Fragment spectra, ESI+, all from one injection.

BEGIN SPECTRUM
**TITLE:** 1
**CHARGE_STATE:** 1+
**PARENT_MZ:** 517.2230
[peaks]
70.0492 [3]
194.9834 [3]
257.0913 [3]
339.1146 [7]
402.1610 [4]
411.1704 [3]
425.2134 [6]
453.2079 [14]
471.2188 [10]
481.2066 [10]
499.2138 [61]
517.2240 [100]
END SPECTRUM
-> Losses from the precursor: H2O to 499.2138, CH2O2 to 471.2188, CH2O2 + H2O to 453.2079. Formula: undetermined. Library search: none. Observed at 66 s.

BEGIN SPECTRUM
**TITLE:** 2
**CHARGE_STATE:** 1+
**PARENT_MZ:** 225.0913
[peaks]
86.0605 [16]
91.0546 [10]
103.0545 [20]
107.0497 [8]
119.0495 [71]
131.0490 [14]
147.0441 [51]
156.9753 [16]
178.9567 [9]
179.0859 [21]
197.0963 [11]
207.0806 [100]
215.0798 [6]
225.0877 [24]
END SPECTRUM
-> [M+H]+ of C15H12O2; a weak lead is 4-Hydroxychalcone, O=C(C=Cc1ccc(O)cc1)c1ccccc1 or something close to it. Observed at 220 s.
Candidates for C15H12O2 [M+H]+, with the chance of each: 4-Hydroxychalcone, O=C(C=Cc1ccc(O)cc1)c1ccccc1 11%; 3-methyl-3-phenyl-1-benzofuran-2-one, CC1(c2ccccc2)C(=O)Oc2ccccc21 4%; 3-(3-hydroxyphenyl)-1-phenylprop-2-en-1-one, O=C(C=Cc1cccc(O)c1)c1ccccc1 3%; other 82%
Fragment ions: 207.0806: C15H11O+ loss of H2O; 197.0963: C14H13O+ loss of CO; 179.0859: C14H11+ loss of CH2O2; 147.0441: C9H7O2+ loss of C6H6; 131.0490: C9H7O+ loss of C6H6O; 119.0495: C8H7O+ loss of C7H6O; 107.0497: C7H7O+ loss of C8H6O; 103.0545: C8H7+ loss of C7H6O2; 91.0546: C7H7+ loss of C8H6O2

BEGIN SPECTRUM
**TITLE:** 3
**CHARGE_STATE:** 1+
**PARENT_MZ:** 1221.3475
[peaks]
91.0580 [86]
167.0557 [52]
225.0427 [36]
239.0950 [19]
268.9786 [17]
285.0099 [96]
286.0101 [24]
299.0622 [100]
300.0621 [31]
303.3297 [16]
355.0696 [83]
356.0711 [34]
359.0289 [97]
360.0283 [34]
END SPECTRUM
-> Likely siloxane background ion. Observed at 441 s.

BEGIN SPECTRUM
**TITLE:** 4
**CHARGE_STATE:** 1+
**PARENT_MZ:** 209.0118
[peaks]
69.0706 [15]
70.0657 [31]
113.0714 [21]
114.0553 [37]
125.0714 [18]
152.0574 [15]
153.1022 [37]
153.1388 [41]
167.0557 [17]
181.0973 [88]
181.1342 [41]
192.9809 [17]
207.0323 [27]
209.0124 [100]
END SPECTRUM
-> Formula: undetermined. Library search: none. Observed at 517 s.

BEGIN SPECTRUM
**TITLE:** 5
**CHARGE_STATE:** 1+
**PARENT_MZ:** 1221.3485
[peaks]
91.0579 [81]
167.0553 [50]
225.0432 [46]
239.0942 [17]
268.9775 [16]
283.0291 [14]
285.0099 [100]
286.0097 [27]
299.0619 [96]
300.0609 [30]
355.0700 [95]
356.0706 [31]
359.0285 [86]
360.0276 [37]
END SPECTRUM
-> Likely siloxane background ion. Observed at 408 s.

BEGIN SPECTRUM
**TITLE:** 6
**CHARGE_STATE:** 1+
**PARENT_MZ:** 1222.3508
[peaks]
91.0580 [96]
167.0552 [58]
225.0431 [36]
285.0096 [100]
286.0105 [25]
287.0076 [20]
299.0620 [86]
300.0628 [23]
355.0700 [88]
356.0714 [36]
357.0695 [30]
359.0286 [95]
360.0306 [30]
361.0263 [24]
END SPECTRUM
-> Likely siloxane background ion. Observed at 447 s.

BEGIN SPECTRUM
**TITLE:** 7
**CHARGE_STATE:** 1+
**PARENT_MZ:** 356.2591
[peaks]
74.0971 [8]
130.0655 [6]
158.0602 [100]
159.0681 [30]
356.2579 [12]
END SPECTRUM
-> Ion C23H34NO2+, likely [M+H]+ of C23H33NO2; structure open. Class: Quinolines and derivatives. Observed at 310 s.
Fragment ions: 356.2579: precursor; 159.0681: C10H9NO+•; 158.0602: C10H8NO+ loss of C13H26O; 130.0655: C9H8N+; 74.0971: C4H12N+

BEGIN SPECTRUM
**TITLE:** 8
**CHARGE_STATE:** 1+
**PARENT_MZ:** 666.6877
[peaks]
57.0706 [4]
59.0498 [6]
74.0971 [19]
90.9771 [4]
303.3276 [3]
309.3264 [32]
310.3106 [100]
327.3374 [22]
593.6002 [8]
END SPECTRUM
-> Tentative formulas, best first: C42H88N3O2+ (51% of fragment height). Assuming C42H88N3O2+: assigned ions: 593.6002 C38H77N2O2+, 327.3374 C20H43N2O+, 310.3106 C20H40NO+, 309.3264 C20H41N2+, 74.0971 C4H12N+, 59.0498 C3H7O+, 57.0706 C4H9+. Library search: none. Observed at 390 s.

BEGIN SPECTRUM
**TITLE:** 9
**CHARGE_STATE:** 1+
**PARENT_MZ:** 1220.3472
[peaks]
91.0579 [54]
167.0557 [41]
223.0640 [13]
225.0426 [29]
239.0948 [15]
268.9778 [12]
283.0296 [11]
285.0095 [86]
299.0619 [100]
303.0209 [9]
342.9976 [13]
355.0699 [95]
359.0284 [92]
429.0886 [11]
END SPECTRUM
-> Likely siloxane background ion. Observed at 450 s.

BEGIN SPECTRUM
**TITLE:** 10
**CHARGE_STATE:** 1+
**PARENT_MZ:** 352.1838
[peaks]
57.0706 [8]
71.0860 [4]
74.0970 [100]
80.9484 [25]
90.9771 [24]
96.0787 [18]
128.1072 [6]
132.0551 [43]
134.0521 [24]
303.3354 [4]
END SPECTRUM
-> Low-mass fragments fit 128.1072 C7H14NO+, 74.0970 C4H12N+. Formula: undetermined. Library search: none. Observed at 373 s.

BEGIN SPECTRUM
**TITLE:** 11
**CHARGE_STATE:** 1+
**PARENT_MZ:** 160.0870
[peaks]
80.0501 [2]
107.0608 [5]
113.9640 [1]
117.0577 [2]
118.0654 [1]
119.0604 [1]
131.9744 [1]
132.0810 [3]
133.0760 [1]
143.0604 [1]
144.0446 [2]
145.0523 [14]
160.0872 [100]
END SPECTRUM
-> Ion C9H10N3+, likely [M+H]+ of C9H9N3; structure open. Observed at 127 s.

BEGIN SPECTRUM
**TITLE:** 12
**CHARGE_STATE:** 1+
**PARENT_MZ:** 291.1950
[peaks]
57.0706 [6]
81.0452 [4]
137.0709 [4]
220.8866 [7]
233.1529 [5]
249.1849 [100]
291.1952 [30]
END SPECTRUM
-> Composition C18H27O3+; not identified further. A better scan would help confirm this. Observed at 297 s.
Fragment ions: 291.1952: precursor; 249.1849: C16H25O2+ loss of C2H2O; 57.0706: C4H9+

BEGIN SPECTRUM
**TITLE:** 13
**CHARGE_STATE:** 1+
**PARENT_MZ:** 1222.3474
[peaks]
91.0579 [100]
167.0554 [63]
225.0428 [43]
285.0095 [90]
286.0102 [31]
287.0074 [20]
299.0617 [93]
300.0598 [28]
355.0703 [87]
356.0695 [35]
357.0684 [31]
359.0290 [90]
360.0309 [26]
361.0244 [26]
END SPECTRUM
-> Likely siloxane background ion. Observed at 419 s.

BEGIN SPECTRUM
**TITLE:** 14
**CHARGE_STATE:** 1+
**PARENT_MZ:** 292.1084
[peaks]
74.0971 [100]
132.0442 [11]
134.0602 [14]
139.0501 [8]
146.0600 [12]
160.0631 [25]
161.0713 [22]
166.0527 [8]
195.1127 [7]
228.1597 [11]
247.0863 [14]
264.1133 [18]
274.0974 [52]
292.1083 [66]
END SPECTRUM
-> Ion C17H14N3O2+, likely [M+H]+ of C17H13N3O2; structure open. Observed at 163 s.
Fragment ions: 292.1083: precursor; 274.0974: C17H12N3O+ loss of H2O; 264.1133: C16H14N3O+ loss of CO; 247.0863: C16H11N2O+ loss of CH3NO; 161.0713: C9H9N2O+ loss of C8H5NO; 160.0631: C9H8N2O+•; 146.0600: C9H8NO+ loss of C8H6N2O; 139.0501: C6H7N2O2+ loss of C11H7N; 134.0602: C8H8NO+ loss of C9H6N2O; 132.0442: C8H6NO+ loss of C9H8N2O

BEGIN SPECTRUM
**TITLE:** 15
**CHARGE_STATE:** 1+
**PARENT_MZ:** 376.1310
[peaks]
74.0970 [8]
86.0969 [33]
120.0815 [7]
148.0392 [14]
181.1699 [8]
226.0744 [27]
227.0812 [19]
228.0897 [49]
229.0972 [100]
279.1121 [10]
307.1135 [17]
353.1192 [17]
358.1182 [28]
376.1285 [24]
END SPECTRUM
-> Low-mass fragments fit 148.0392 C8H6NO2+, 86.0969 C5H12N+, 74.0970 C4H12N+. Commonly read as 86.0969 (leucine or isoleucine immonium), though other structures fit. Formula: undetermined. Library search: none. Observed at 145 s.

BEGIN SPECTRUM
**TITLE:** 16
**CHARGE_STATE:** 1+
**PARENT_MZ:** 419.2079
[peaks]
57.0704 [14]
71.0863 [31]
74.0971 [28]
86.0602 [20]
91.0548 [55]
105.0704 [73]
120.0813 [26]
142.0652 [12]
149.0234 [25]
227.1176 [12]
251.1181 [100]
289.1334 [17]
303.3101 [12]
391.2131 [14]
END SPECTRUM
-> Tentative composition C24H27N4O3+. Observed at 184 s.
Fragment ions: 391.2131: C23H27N4O2+ loss of CO; 289.1334: C19H17N2O+ loss of C5H10N2O2; 251.1181: C16H15N2O+ loss of C8H12N2O2; 227.1176: C14H15N2O+ loss of C10H12N2O2; 149.0234: C8H5O3+; 142.0652: C10H8N+; 120.0813: C8H10N+; 105.0704: C8H9+; 91.0548: C7H7+; 86.0602: C4H8NO+; 74.0971: C4H12N+; 71.0863: C5H11+; 57.0704: C4H9+

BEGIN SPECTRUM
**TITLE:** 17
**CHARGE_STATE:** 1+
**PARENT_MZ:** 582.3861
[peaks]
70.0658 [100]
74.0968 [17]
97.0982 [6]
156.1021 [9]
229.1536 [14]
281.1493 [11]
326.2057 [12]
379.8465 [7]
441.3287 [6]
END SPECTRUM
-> Low-mass fragments fit 156.1021 C8H14NO2+, 74.0968 C4H12N+. Formula: undetermined. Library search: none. Observed at 196 s.

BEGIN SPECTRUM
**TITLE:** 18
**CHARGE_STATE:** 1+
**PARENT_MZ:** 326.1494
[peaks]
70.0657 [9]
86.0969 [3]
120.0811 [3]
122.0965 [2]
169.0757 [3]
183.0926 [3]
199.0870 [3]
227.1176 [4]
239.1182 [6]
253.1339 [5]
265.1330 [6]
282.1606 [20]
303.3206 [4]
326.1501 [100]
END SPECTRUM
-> Ion C18H20N3O3+, likely [M+H]+ of C18H19N3O3; structure open. Observed at 105 s.
Fragment ions: 326.1501: precursor; 282.1606: C17H20N3O+ loss of CO2; 253.1339: C16H17N2O+ loss of C2H3NO2; 239.1182: C15H15N2O+ loss of C3H5NO2; 227.1176: C14H15N2O+ loss of C4H5NO2; 199.0870: C12H11N2O+ loss of C6H9NO2; 183.0926: C12H11N2+ loss of C6H9NO3; 169.0757: C11H9N2+ loss of C7H11NO3; 122.0965: C8H12N+; 120.0811: C8H10N+; 86.0969: C5H12N+; 70.0657: C4H8N+

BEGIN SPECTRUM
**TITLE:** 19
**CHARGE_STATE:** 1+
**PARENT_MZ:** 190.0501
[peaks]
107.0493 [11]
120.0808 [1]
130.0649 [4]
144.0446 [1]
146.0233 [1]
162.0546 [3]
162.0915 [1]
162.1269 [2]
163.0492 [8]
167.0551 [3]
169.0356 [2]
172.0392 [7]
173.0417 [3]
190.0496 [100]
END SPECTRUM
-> Ion C10H8NO3+, likely [M+H]+ of C10H7NO3; structure open. Observed at 90 s.
Fragment ions: 190.0496: precursor; 172.0392: C10H6NO2+ loss of H2O; 162.0546: C9H8NO2+ loss of CO; 144.0446: C9H6NO+ loss of CH2O2; 107.0493: C7H7O+ loss of C3HNO2

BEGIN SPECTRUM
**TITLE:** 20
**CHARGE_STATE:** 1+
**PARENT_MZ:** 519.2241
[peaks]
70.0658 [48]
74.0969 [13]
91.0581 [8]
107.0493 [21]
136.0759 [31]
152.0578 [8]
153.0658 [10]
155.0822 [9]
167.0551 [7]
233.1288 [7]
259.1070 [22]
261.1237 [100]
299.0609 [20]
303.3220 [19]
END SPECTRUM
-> Ion C28H31N4O6+, likely [M+H]+ of C28H30N4O6; structure open. Class: Carboxylic acids and derivatives. Observed at 58 s.
Fragment ions: 261.1237: C14H17N2O3+; 233.1288: C13H17N2O2+; 167.0551: C5H11O6+; 155.0822: C7H11N2O2+; 153.0658: C7H9N2O2+; 136.0759: C8H10NO+; 107.0493: C7H7O+; 74.0969: C4H12N+; 70.0658: C4H8N+

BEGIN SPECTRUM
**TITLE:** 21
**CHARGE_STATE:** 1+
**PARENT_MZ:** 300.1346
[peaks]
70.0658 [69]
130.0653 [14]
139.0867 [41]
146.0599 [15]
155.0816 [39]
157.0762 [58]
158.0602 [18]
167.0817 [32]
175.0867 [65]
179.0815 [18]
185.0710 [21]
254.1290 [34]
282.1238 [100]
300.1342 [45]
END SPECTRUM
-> [M+H]+ of C16H17N3O3; a weak lead is O=C1C2CC3(O)c4ccccc4NC3N2C(=O)C2CCCN12 or something close to it. Class: Indoles and derivatives. Observed at 87 s.
Candidates for C16H17N3O3 [M+H]+, with the chance of each: O=C1C2CC3(O)c4ccccc4NC3N2C(=O)C2CCCN12 53%; other 47%
Fragment ions: 300.1342: precursor; 282.1238: C16H16N3O2+ loss of H2O; 254.1290: C15H16N3O+ loss of CH2O2; 185.0710: C11H9N2O+ loss of C5H9NO2; 179.0815: C9H11N2O2+ loss of C7H7NO; 175.0867: C10H11N2O+ loss of C6H7NO2; 167.0817: C8H11N2O2+ loss of C8H7NO; 158.0602: C10H8NO+ loss of C6H10N2O2; 157.0762: C10H9N2+ loss of C6H9NO3; 155.0816: C7H11N2O2+ loss of C9H7NO; 146.0599: C9H8NO+ loss of C7H10N2O2; 139.0867: C7H11N2O+ loss of C9H7NO2; 130.0653: C9H8N+ loss of C7H10N2O3; 70.0658: C4H8N+

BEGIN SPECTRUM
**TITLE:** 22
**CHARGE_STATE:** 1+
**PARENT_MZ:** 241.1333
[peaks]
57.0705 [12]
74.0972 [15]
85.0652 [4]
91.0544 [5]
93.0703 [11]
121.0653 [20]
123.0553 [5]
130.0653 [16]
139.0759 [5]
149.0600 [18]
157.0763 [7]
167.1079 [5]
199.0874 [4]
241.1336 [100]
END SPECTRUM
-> Losses from the precursor: C3H6 to 199.0874. Low-mass fragments fit 157.0763 C10H9N2+, 130.0653 C9H8N+, 123.0553 C6H7N2O+, 121.0653 C8H9O+, 93.0703 C7H9+, 91.0544 C7H7+, 85.0652 C5H9O+. Commonly read as 130.0653 (indole methylene), 91.0544 (benzyl or tropylium), though other structures fit. Formula: undetermined. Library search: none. Observed at 274 s.

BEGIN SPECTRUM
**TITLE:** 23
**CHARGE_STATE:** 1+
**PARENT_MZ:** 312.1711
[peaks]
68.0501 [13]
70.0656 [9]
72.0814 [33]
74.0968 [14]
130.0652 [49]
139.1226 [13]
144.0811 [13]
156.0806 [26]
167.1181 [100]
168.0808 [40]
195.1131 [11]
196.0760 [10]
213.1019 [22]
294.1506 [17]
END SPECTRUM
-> Composition C18H22N3O2+; not identified further. A better scan would help confirm this. Observed at 176 s.
Fragment ions: 213.1019: C13H13N2O+ loss of C5H9NO; 196.0760: C13H10NO+ loss of C5H12N2O; 195.1131: C10H15N2O2+ loss of C8H7N; 168.0808: C12H10N+ loss of C6H12N2O2; 167.1181: C9H15N2O+ loss of C9H7NO; 156.0806: C11H10N+ loss of C7H12N2O2; 144.0811: C10H10N+ loss of C8H12N2O2; 139.1226: C8H15N2+ loss of C10H7NO2; 130.0652: C9H8N+ loss of C9H14N2O2; 74.0968: C4H12N+; 72.0814: C4H10N+; 70.0656: C4H8N+; 68.0501: C4H6N+

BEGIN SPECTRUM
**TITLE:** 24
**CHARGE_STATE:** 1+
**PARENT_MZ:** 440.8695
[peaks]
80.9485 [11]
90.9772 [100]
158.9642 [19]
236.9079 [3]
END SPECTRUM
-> Likely inorganic or metal-containing ion. Observed at 456 s.

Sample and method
Sample origin: Bacillus subtilis
Treatment: sulfamethoxazole
Study: ChemProp2-Xenobiotic Metabolism
